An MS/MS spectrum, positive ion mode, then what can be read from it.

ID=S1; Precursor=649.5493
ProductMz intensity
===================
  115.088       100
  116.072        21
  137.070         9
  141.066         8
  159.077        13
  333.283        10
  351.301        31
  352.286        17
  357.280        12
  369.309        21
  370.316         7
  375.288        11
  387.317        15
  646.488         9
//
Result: Ion formula probably C39H73N2O5+. Estimated probability 0.58. RT = 9.9 min.
Peaks: m/z 369.309 C21H41N2O3+; m/z 352.286 C21H38NO3+; m/z 351.301 C21H39N2O2+; m/z 159.077 C6H11N2O3+; m/z 141.066 C6H9N2O2+; m/z 116.072 C5H10NO2+; m/z 115.088 C5H11N2O+
Possible structures for C39H72N2O5 [M+H]+ (probability): 18% CCCCCC=CCC=CCCCCCCCC(=O)OC(CCCCCCCC)CCCCCCC(=O)NC(CCCN)C(=O)O; 3% CCCCCCC=CCCCCCCCCC(O)C(=O)OC(CCCCCCCCCCCCC)CC(=O)NC1CCCNC1=O; 79% other

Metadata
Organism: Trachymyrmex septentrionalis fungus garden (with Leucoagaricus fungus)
MS platform: maXis
Study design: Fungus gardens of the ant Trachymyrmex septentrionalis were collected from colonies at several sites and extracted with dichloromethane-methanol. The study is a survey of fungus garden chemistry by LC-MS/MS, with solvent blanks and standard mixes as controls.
Sample metadata: material: fungus garden; latitude and longitude as deposited: 34.58 N, 78.45 W; health: healthy; extract: dichloromethane-methanol 2:1; method: UPLC C18 reversed phase, maXis Q-TOF, ESI positive; setting: North Carolina (colony collection site)
Project: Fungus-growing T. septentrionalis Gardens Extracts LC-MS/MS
